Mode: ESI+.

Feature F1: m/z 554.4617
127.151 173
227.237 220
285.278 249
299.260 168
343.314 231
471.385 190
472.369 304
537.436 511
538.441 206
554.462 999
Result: Mass differences fit NH3 to 537.436. Observed at 455 s.

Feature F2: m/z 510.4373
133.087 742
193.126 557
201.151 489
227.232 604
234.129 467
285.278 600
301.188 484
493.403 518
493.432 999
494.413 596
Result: Unassigned. Observed at 456 s.

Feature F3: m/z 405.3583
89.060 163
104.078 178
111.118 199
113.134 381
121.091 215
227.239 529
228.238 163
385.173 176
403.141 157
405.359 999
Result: Fragments with one fitting formula: 113.134 C8H17+, 111.118 C8H15+, 89.060 C4H9O2+. Possible markers: 89.060 (polyethylene glycol unit). Observed at 461 s.

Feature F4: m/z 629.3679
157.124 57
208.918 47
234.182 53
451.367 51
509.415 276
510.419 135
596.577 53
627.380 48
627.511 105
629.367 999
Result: Fragments with one fitting formula: 157.124 C9H17O2+. Observed at 545 s.

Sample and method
Organism or sample type: Homo sapiens
MS platform: maXis
Method: C18 reverse phase, ESI positive, maXis
Clinical group: healthy
Material: facial skin swab
Extract: ethanol-water 1:1
Dataset: Shiseido skin samples
Tags: skin, beauty products
